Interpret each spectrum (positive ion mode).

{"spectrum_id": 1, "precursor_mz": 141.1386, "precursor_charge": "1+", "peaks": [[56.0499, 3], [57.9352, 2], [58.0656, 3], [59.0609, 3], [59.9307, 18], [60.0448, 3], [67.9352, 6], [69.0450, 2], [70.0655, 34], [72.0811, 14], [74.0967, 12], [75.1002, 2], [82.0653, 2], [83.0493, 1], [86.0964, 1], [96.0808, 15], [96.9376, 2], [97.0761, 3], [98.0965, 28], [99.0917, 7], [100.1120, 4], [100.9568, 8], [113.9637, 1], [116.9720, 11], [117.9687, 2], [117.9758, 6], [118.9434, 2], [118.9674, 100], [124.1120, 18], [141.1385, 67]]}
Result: Best ion formula, uncertain: C8H17N2+. RT = 707 s

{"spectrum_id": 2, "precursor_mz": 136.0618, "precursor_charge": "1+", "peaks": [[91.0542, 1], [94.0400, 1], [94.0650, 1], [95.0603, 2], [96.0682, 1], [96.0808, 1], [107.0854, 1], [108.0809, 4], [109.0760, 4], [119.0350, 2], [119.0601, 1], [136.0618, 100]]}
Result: The ion is C5H6N5+. RT = 705 s

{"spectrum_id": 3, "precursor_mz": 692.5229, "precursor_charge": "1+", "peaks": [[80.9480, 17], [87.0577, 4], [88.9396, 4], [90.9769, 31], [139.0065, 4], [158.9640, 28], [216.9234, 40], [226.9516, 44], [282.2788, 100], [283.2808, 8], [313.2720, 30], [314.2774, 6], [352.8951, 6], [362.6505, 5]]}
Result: Best ion formula, uncertain: C37H75NO8P+. Much of the strong signal is not assigned to this ion. RT = 706 s

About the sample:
Organism: Mus musculus
Instrument: Q Exactive
Extract: methanol-water (1:1)
Sex: female
Material: kidney
Method: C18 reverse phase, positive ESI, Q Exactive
Project: ABX 3D Mouse Plates 17-21
Keywords: Antibiotics, mouse models
Accession: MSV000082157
